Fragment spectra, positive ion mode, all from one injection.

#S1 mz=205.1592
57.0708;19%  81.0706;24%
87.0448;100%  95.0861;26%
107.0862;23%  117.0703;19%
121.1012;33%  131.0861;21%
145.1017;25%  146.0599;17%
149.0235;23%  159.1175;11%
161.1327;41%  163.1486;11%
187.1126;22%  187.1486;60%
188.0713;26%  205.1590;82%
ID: The ion is C14H21O+. RT 959 s.
Fragment ions: 57.0708 C4H9+; 81.0706 C6H9+; 95.0861 C7H11+; 107.0862 C8H11+; 117.0703 C9H9+; 121.1012 C9H13+; 131.0861 C10H11+; 145.1017 C11H13+; 159.1175 C12H15+; 161.1327 C12H17+; 163.1486 C12H19+; 187.1486 C14H19+; 205.1590 C14H21O+ precursor

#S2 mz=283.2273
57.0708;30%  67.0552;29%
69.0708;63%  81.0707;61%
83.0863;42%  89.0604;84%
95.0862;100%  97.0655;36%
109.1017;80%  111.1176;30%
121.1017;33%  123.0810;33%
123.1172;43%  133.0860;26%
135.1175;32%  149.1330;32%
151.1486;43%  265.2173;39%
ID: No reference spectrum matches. Formula: undetermined. Losses from the precursor: H2O to 265.2173. Low-mass fragments fit 151.1486 C11H19+, 149.1330 C11H17+, 135.1175 C10H15+, 123.1172 C9H15+, 123.0810 C8H11O+, 121.1017 C9H13+, 111.1176 C8H15+, 109.1017 C8H13+, 97.0655 C6H9O+, 95.0862 C7H11+, 89.0604 C4H9O2+, 83.0863 C6H11+, 81.0707 C6H9+, 69.0708 C5H9+, 67.0552 C5H7+, 57.0708 C4H9+. Possible markers: 89.0604 (polyethylene glycol unit). RT 961 s.

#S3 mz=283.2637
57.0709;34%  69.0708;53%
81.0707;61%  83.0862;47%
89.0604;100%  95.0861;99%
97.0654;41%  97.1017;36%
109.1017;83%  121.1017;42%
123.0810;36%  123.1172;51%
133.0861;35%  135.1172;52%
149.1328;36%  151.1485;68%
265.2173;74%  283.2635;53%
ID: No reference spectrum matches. Formula: undetermined. Low-mass fragments fit 151.1485 C11H19+, 123.1172 C9H15+, 109.1017 C8H13+, 97.1017 C7H13+, 97.0654 C6H9O+, 95.0861 C7H11+, 89.0604 C4H9O2+, 83.0862 C6H11+, 81.0707 C6H9+, 69.0708 C5H9+, 57.0709 C4H9+. Possible markers: 89.0604 (polyethylene glycol unit). RT 961 s.

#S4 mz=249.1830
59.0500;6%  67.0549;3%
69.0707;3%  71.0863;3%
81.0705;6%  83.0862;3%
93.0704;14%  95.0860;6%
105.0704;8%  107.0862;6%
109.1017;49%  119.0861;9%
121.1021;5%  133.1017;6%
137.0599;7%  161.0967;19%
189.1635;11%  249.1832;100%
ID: C14H26NaO2+; most likely C14H26O2 as [M+Na]+. No structure assigned. This ion alone may not settle the call. RT 963 s.
Fragment ions: 59.0500 C3H7O+; 67.0549 C5H7+; 69.0707 C5H9+; 71.0863 C5H11+; 81.0705 C6H9+; 83.0862 C6H11+; 93.0704 C7H9+; 95.0860 C7H11+; 105.0704 C8H9+; 107.0862 C8H11+; 109.1017 C8H13+; 119.0861 C9H11+; 121.1021 C9H13+; 133.1017 C10H13+; 249.1832 C14H26NaO2+ precursor

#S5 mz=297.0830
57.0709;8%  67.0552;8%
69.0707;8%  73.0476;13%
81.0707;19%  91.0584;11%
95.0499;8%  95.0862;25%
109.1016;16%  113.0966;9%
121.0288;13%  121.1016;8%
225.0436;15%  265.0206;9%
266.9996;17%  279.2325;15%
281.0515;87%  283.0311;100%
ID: Likely metal adduct ion. RT 964 s.

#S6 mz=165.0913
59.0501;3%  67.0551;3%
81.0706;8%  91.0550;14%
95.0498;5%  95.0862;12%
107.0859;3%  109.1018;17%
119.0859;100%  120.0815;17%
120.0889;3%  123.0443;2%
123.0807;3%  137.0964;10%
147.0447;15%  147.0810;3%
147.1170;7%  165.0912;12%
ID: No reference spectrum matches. Candidate ion formulas, none certain: C10H13O2+ (78% of fragment height). Assuming C10H13O2+: peaks explained: 137.0964 C9H13O+, 119.0859 C9H11+, 109.1018 C8H13+, 95.0862 C7H11+, 95.0498 C6H7O+, 91.0550 C7H7+, 81.0706 C6H9+. Losses from the precursor: CH2O2 to 119.0859. RT 967 s.

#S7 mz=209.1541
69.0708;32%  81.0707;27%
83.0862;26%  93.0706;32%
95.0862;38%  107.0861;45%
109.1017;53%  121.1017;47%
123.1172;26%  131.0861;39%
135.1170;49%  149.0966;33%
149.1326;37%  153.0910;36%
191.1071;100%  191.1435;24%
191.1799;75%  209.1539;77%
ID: The ion is C13H21O2+. RT 968 s.
Fragment ions: 69.0708 C5H9+; 81.0707 C6H9+; 83.0862 C6H11+; 93.0706 C7H9+; 95.0862 C7H11+; 107.0861 C8H11+; 109.1017 C8H13+; 121.1017 C9H13+; 123.1172 C9H15+; 131.0861 C10H11+; 135.1170 C10H15+; 149.0966 C10H13O+; 149.1326 C11H17+; 153.0910 C9H13O2+; 191.1435 C13H19O+; 209.1539 C13H21O2+ precursor

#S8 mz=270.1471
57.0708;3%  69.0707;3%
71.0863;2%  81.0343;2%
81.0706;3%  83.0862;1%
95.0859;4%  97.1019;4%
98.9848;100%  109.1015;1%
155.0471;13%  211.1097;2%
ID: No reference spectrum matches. Candidate ion formulas, none certain: C10H25NO5P+ (100% of fragment height). RT 970 s.

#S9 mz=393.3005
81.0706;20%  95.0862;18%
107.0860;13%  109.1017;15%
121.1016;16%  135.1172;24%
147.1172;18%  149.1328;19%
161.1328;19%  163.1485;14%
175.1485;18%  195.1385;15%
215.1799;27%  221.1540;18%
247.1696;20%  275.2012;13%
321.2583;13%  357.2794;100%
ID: Likely Deoxycholic acid, CC(CCC(=O)O)C1CCC2C3CCC4CC(O)CCC4(C)C3CC(O)C12C or a close isomer (C24H40O4, [M+H]+). RT 974 s.
Candidates for C24H40O4 [M+H]+, with the chance of each: Deoxycholic acid, CC(CCC(=O)O)C1CCC2C3CCC4CC(O)CCC4(C)C3CC(O)C12C (38%); Hyodeoxycholic acid, CC(CCC(=O)O)C1CCC2C3CC(O)C4CC(O)CCC4(C)C3CCC12C (11%); ChenoDeoxyCholic acid, CC(CCC(=O)O)C1CCC2C3C(O)CC4CC(O)CCC4(C)C3CCC12C (11%); CC(CCC(=O)O)C1CCC2C3CCC4CC(O)CCC4(C)C3C(O)CC12C (4%); other (36%)
Fragment ions: 81.0706 C6H9+; 95.0862 C7H11+; 107.0860 C8H11+; 109.1017 C8H13+; 121.1016 C9H13+; 135.1172 C10H15+; 147.1172 C11H15+; 149.1328 C11H17+; 161.1328 C12H17+; 163.1485 C12H19+; 175.1485 C13H19+; 195.1385 C12H19O2+; 215.1799 C16H23+; 221.1540 C14H21O2+; 247.1696 C16H23O2+; 275.2012 C18H27O2+; 321.2583 C24H33+; 357.2794 C24H37O2+

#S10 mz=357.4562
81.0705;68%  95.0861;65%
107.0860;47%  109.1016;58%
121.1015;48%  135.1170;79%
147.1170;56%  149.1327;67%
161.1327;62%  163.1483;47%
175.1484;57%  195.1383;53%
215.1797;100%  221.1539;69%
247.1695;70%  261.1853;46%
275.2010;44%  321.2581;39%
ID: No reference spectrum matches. Formula: undetermined. Low-mass fragments fit 149.1327 C11H17+, 147.1170 C11H15+, 135.1170 C10H15+, 121.1015 C9H13+, 109.1016 C8H13+, 107.0860 C8H11+, 95.0861 C7H11+, 81.0705 C6H9+. RT 974 s.

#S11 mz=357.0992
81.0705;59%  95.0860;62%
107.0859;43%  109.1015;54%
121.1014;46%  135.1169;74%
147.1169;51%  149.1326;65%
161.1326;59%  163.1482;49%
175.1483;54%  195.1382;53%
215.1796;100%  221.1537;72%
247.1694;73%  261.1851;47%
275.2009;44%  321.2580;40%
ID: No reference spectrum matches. Formula: undetermined. Low-mass fragments fit 163.1482 C12H19+, 161.1326 C12H17+, 149.1326 C11H17+, 147.1169 C11H15+, 135.1169 C10H15+, 121.1014 C9H13+, 109.1015 C8H13+, 107.0859 C8H11+, 95.0860 C7H11+, 81.0705 C6H9+. RT 976 s.

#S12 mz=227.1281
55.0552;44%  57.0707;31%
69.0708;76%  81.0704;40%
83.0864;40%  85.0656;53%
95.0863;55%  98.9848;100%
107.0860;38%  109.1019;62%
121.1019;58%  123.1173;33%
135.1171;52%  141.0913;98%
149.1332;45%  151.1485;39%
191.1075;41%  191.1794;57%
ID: C12H19O4+; most likely C12H18O4 as [M+H]+. No structure assigned. RT 977 s.
Fragment ions: 55.0552 C4H7+; 57.0707 C4H9+; 69.0708 C5H9+; 81.0704 C6H9+; 83.0864 C6H11+; 85.0656 C5H9O+; 95.0863 C7H11+; 107.0860 C8H11+; 109.1019 C8H13+; 121.1019 C9H13+; 123.1173 C9H15+; 135.1171 C10H15+; 141.0913 C8H13O2+; 149.1332 C11H17+; 191.1075 C12H15O2+

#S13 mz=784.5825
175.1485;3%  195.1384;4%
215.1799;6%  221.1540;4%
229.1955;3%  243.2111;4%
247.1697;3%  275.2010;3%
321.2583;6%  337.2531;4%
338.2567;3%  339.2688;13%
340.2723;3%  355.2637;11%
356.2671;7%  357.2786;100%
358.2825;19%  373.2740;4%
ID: [M+H]+ of C48H78O8; a weak lead is CC(CCC(=O)O)C1CCC2C3C(O)CC4CC(OC(=O)CCC(C)C5CCC6C7C(O)CC8CC(O)CCC8(C)C7CC(O)C56C)CCC4(C)C3CCC12C or something close to it. What was isolated is the M+1 isotope of that ion. RT 978 s.

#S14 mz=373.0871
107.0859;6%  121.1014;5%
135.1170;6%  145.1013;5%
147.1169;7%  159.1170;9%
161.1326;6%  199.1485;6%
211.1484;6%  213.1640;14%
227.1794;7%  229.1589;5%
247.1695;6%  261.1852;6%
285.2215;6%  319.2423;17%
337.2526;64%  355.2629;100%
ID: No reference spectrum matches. Formula: undetermined. Low-mass fragments fit 161.1326 C12H17+, 159.1170 C12H15+, 147.1169 C11H15+, 145.1013 C11H13+, 135.1170 C10H15+, 121.1014 C9H13+, 107.0859 C8H11+. RT 982 s.

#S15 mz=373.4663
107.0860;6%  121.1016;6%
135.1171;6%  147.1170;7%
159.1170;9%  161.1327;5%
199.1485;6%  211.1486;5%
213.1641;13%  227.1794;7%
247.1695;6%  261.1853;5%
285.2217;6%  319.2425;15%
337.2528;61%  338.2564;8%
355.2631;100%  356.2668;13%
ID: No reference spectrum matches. Formula: undetermined. Low-mass fragments fit 161.1327 C12H17+, 159.1170 C12H15+, 147.1170 C11H15+, 135.1171 C10H15+, 121.1016 C9H13+, 107.0860 C8H11+. RT 983 s.

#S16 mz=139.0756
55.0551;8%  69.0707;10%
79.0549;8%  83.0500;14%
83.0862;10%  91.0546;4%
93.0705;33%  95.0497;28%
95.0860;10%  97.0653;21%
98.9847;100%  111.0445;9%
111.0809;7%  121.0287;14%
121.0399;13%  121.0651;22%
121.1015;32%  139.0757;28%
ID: C8H11O2+; most likely C8H10O2 as [M+H]+. No structure assigned. RT 983 s.

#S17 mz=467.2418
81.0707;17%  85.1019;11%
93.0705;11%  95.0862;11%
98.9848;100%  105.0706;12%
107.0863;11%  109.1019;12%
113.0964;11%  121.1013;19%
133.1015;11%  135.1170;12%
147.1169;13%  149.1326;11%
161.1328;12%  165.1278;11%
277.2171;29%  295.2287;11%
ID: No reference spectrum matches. Candidate ion formulas, none certain: C21H40O9P+ (100% of fragment height); C26H36NaO6+ (100% of fragment height). The first would be C21H39O9P as [M+H]+. Assuming C21H40O9P+: fragments: 295.2287 C18H31O3+, 277.2171 C18H29O2+, 165.1278 C11H17O+, 161.1328 C12H17+, 149.1326 C11H17+, 147.1169 C11H15+, 135.1170 C10H15+, 133.1015 C10H13+, 121.1013 C9H13+, 113.0964 C7H13O+, 109.1019 C8H13+, 107.0863 C8H11+, 105.0706 C8H9+, 98.9848 H4O4P+, 95.0862 C7H11+, 93.0705 C7H9+, 85.1019 C6H13+, 81.0707 C6H9+. RT 985 s.

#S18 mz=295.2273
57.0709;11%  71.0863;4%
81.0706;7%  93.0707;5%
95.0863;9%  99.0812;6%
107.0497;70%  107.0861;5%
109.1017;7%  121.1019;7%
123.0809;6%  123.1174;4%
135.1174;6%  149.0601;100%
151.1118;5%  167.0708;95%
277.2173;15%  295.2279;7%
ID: C18H31O3+; most likely C18H30O3 as [M+H]+. No structure assigned. RT 986 s.
Fragment ions: 57.0709 C4H9+; 81.0706 C6H9+; 93.0707 C7H9+; 95.0863 C7H11+; 99.0812 C6H11O+; 107.0497 C7H7O+; 107.0861 C8H11+; 109.1017 C8H13+; 121.1019 C9H13+; 123.0809 C8H11O+; 123.1174 C9H15+; 135.1174 C10H15+; 149.0601 C9H9O2+; 151.1118 C10H15O+; 167.0708 C9H11O3+; 277.2173 C18H29O2+; 295.2279 C18H31O3+ precursor

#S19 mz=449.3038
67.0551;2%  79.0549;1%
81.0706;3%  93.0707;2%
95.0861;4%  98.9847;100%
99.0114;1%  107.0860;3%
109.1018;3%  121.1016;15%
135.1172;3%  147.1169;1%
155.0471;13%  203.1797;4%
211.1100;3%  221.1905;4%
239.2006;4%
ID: Tentative composition C23H46O6P+. RT 988 s.
Fragment ions: 98.9847 H4O4P+; 121.1016 C9H13+; 155.0471 C4H12O4P+; 239.2006 C15H27O2+

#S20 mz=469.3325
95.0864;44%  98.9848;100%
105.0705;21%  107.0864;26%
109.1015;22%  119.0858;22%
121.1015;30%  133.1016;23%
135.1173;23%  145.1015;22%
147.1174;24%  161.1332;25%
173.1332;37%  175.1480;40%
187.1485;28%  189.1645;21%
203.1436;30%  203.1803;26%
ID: C30H45O4+; most likely C30H44O4 as [M+H]+. No structure assigned. RT 991 s.
Fragment ions: 95.0864 C7H11+; 105.0705 C8H9+; 107.0864 C8H11+; 109.1015 C8H13+; 119.0858 C9H11+; 121.1015 C9H13+; 133.1016 C10H13+; 135.1173 C10H15+; 145.1015 C11H13+; 147.1174 C11H15+; 161.1332 C12H17+; 173.1332 C13H17+; 175.1480 C13H19+; 187.1485 C14H19+; 189.1645 C14H21+; 203.1436 C14H19O+; 203.1803 C15H23+

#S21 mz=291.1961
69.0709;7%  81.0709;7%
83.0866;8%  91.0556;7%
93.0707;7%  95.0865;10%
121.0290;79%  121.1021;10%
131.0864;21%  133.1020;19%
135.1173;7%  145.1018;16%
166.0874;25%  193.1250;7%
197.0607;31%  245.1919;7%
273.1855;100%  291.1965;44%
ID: C18H27O3+; most likely C18H26O3 as [M+H]+. No structure assigned. RT 992 s.
Fragment ions: 69.0709 C5H9+; 81.0709 C6H9+; 83.0866 C6H11+; 91.0556 C7H7+; 93.0707 C7H9+; 95.0865 C7H11+; 121.0290 C7H5O2+; 121.1021 C9H13+; 131.0864 C10H11+; 133.1020 C10H13+; 135.1173 C10H15+; 145.1018 C11H13+; 245.1919 C17H25O+; 273.1855 C18H25O2+; 291.1965 C18H27O3+ precursor

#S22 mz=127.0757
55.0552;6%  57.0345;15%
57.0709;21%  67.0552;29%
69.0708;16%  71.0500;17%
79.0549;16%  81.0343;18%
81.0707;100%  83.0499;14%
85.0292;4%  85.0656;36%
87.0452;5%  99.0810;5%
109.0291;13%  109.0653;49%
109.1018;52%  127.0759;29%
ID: C7H11O2+; most likely C7H10O2 as [M+H]+. No structure assigned. RT 992 s.
Fragment ions: 55.0552 C4H7+; 57.0345 C3H5O+; 57.0709 C4H9+; 67.0552 C5H7+; 69.0708 C5H9+; 71.0500 C4H7O+; 79.0549 C6H7+; 81.0343 C5H5O+; 81.0707 C6H9+; 83.0499 C5H7O+; 85.0292 C4H5O2+; 85.0656 C5H9O+; 87.0452 C4H7O2+; 99.0810 C6H11O+; 109.0653 C7H9O+; 127.0759 C7H11O2+ precursor

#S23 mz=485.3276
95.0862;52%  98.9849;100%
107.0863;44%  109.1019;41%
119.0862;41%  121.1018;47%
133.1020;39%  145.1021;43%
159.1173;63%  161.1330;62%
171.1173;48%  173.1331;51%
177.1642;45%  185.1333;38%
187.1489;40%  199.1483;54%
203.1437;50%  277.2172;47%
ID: C30H45O5+; most likely C30H44O5 as [M+H]+. No structure assigned. RT 993 s.
Fragment ions: 95.0862 C7H11+; 107.0863 C8H11+; 109.1019 C8H13+; 119.0862 C9H11+; 121.1018 C9H13+; 133.1020 C10H13+; 145.1021 C11H13+; 159.1173 C12H15+; 161.1330 C12H17+; 171.1173 C13H15+; 173.1331 C13H17+; 177.1642 C13H21+; 185.1333 C14H17+; 187.1489 C14H19+; 199.1483 C15H19+; 203.1437 C14H19O+; 277.2172 C18H29O2+

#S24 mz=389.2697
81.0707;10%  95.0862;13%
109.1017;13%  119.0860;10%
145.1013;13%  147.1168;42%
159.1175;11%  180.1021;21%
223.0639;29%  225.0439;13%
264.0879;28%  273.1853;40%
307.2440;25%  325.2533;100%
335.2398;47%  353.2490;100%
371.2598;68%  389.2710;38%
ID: The ion is C24H37O4+. This scan alone may not settle the call. RT 994 s.
Fragment ions: 81.0707 C6H9+; 95.0862 C7H11+; 109.1017 C8H13+; 119.0860 C9H11+; 145.1013 C11H13+; 147.1168 C11H15+; 159.1175 C12H15+; 273.1853 C18H25O2+; 307.2440 C23H31+; 325.2533 C23H33O+; 335.2398 C24H31O+; 353.2490 C24H33O2+; 371.2598 C24H35O3+; 389.2710 C24H37O4+ precursor

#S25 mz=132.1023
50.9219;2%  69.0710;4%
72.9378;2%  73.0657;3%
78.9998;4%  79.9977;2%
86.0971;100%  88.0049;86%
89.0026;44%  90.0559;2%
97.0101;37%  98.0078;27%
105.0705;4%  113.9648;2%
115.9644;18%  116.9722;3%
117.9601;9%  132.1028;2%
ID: C6H14NO2+; most likely C6H13NO2 as [M+H]+. No structure assigned. Much of the strong signal is not assigned to this ion. RT 994 s.

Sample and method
Sample origin: Mus musculus
Instrument: Q-Exactive
Study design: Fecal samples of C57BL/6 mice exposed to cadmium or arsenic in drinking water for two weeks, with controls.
Sample metadata: method: nanoLC Q-Exactive positive DDA; strain: C57BL/6; medium: drinking water; time: 2 weeks exposure; material: feces
Dataset: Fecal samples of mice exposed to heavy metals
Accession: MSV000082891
